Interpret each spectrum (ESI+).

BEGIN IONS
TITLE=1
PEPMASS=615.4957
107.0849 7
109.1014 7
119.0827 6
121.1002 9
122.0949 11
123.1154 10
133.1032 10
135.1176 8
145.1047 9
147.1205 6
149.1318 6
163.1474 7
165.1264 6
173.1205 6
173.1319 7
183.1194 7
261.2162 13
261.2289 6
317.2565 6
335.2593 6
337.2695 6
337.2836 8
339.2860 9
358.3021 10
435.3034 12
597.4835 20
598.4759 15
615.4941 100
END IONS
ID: Tentative composition C39H67O5+. RT 288 s. CE 20.

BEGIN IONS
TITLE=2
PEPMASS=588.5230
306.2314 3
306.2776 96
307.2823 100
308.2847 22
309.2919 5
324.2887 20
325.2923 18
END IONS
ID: Tentative composition C38H68NO3+. The selected precursor is its M+2 isotope peak. RT 284 s. CE 20.

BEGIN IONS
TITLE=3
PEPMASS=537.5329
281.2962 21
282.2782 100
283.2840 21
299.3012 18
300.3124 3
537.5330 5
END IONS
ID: Tentatively N-[2-(hexadecanoylamino)ethyl]hexadecanamide, CCCCCCCCCCCCCCCC(=O)NCCNC(=O)CCCCCCCCCCCCCCC or a related isomer (C34H68N2O2, [M+H]+). (p = 0.68). RT 289 s. CE 20.
Possible structures for C34H68N2O2 [M+H]+ (probability): N-[2-(hexadecanoylamino)ethyl]hexadecanamide, CCCCCCCCCCCCCCCC(=O)NCCNC(=O)CCCCCCCCCCCCCCC: 68% | not listed: 32%
Annotated peaks: 281.2962 C18H37N2+ | 282.2782 C18H36NO+ | 537.5330 precursor

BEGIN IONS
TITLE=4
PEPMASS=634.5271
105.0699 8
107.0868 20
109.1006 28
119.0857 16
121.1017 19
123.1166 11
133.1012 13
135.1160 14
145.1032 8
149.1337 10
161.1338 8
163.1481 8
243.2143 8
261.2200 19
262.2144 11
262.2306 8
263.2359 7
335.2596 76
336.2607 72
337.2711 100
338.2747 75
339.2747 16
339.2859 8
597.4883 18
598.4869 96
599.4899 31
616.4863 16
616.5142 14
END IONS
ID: Tentative composition C39H70NO5+. The selected precursor is its M+2 isotope peak. RT 284 s. CE 20.

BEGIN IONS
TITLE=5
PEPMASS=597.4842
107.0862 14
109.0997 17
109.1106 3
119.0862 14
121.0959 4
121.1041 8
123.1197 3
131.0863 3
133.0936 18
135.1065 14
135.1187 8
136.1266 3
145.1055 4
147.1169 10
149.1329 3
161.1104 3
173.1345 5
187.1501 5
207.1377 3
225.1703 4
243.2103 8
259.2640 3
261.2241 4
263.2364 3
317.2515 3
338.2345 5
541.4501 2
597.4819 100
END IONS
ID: Fragments with one fitting formula: 149.1329 C11H17+, 147.1169 C11H15+, 131.0863 C10H11+, 119.0862 C9H11+, 107.0862 C8H11+. RT 289 s. CE 20.

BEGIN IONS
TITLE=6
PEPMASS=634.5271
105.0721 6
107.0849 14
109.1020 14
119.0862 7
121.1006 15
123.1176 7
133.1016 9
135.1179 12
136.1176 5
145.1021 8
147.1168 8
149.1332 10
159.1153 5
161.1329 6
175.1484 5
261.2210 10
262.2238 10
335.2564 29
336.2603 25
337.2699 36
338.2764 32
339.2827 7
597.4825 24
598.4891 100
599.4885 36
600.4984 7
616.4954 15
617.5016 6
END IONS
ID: Tentative composition C39H70NO5+. The selected precursor is its M+2 isotope peak. RT 285 s. CE 20.

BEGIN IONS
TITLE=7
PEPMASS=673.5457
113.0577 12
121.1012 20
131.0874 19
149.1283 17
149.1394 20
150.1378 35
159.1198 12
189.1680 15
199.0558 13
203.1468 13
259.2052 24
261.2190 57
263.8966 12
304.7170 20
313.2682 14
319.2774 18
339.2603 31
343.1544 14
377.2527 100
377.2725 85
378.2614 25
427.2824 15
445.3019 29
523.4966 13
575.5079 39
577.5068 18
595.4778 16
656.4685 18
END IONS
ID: Tentative composition C41H73N2O5+. This ion alone may not settle the call. RT 290 s. CE 20.

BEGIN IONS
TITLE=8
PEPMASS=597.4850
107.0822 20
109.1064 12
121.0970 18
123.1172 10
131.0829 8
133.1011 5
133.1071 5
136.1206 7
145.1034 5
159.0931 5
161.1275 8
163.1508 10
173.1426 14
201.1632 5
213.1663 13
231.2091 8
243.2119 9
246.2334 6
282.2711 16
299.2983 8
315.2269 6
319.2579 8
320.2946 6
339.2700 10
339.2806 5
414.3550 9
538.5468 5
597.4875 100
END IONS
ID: Ion formula C39H65O4+; adduct and structure open. This ion alone may not settle the call. Much of the strong signal is not assigned to this ion. RT 291 s. CE 20.

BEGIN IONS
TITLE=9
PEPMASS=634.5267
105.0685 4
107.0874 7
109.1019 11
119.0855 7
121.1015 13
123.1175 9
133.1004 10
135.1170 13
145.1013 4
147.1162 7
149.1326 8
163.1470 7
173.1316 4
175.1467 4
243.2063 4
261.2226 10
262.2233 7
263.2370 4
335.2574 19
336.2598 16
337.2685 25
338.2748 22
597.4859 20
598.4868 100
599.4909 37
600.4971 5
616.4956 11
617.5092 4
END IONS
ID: Fragments with one fitting formula: 149.1326 C11H17+, 147.1162 C11H15+, 133.1004 C10H13+, 119.0855 C9H11+, 109.1019 C8H13+. RT 288 s. CE 20.

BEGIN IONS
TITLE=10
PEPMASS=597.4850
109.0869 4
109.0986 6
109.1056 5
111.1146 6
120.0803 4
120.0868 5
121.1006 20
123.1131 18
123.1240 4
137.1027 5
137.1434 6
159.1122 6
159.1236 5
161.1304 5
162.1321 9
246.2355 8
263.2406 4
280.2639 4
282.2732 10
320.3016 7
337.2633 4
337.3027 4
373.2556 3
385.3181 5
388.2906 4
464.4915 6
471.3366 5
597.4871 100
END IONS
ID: Fragments with one fitting formula: 159.1236 C6H15N4O+, 120.0803 C8H10N+. RT 290 s. CE 20.

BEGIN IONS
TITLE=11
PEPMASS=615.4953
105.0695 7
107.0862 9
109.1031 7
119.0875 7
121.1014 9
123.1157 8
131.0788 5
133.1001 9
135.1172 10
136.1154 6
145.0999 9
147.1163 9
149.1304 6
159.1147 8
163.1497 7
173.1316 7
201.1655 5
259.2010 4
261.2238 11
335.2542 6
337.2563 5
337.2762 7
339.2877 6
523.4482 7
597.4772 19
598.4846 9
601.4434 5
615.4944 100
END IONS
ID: Tentative composition C39H67O5+. This scan alone may not settle the call. RT 286 s. CE 20.

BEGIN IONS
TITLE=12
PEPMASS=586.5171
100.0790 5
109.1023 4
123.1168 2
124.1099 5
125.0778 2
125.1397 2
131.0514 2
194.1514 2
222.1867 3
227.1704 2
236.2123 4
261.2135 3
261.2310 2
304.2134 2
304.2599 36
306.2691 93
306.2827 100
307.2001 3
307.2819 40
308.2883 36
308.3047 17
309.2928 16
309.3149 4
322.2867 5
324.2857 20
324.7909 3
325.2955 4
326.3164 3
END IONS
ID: Ion formula C38H68NO3+; adduct and structure open. This scan alone may not settle the call. Much of the strong signal is not assigned to this ion. RT 289 s. CE 20.

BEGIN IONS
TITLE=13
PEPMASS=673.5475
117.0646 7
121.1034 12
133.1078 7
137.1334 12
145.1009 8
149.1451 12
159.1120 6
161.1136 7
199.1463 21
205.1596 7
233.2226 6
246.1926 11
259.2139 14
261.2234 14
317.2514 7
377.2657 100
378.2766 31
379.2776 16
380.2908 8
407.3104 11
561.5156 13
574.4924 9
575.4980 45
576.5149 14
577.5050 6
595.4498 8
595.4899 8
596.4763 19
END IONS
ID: Ion formula C41H73N2O5+; adduct and structure open. This ion alone may not settle the call. RT 289 s. CE 20.

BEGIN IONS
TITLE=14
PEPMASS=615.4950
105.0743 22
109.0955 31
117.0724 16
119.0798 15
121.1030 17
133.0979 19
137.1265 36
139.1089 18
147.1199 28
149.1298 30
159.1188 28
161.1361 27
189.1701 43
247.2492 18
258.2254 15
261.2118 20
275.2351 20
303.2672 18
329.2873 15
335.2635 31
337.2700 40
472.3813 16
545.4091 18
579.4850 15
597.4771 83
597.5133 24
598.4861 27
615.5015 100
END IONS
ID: Ion formula C39H67O5+; adduct and structure open. This scan alone may not settle the call. Much of the strong signal is not assigned to this ion. RT 290 s. CE 20.

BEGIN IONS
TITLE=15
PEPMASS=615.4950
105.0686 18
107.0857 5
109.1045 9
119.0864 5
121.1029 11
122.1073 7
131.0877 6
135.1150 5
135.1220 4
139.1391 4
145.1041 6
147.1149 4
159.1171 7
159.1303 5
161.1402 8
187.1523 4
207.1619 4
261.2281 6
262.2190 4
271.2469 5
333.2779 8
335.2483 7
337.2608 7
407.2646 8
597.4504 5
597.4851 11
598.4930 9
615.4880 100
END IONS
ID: Mass differences fit H2O to 597.4851. Fragments with one fitting formula: 161.1402 C6H17N4O+, 159.1171 C12H15+, 119.0864 C9H11+, 107.0857 C8H11+. RT 290 s. CE 20.

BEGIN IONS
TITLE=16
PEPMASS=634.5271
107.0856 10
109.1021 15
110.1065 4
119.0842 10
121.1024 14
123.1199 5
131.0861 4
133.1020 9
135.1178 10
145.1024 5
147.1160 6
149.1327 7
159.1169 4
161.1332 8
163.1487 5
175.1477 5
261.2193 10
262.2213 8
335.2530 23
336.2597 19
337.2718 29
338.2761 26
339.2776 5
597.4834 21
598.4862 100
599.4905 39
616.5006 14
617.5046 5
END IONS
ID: Tentative composition C39H70NO5+. The selected precursor is its M+2 isotope peak. (p = 0.57). RT 286 s. CE 20.

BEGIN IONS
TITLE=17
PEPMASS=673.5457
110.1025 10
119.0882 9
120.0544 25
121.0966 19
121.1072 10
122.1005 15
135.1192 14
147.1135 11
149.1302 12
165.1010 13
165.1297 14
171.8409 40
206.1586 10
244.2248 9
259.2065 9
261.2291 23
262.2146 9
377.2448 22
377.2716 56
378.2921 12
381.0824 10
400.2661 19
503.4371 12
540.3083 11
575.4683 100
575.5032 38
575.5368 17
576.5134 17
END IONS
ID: Tentative composition C41H73N2O5+. This ion alone may not settle the call. RT 291 s. CE 20.

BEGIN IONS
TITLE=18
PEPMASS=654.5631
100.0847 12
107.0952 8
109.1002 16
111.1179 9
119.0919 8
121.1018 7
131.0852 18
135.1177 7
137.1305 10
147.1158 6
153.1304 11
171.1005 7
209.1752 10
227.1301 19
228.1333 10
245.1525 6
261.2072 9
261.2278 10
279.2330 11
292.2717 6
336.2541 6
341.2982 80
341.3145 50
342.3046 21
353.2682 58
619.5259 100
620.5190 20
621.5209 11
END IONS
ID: Tentative composition C39H76NO6+. RT 290 s. CE 20.

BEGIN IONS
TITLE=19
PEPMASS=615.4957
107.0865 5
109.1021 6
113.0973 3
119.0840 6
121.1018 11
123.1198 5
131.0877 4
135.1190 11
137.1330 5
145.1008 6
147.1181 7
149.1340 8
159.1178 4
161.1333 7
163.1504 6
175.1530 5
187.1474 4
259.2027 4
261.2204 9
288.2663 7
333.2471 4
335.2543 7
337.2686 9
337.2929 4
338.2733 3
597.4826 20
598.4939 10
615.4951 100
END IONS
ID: Tentative composition C39H67O5+. RT 288 s. CE 20.

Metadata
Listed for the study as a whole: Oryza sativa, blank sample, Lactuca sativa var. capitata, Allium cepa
MS platform: Waters Xevo G2 Q-Tof
Run details: tissue: seed; organism: Glycine max
Dataset: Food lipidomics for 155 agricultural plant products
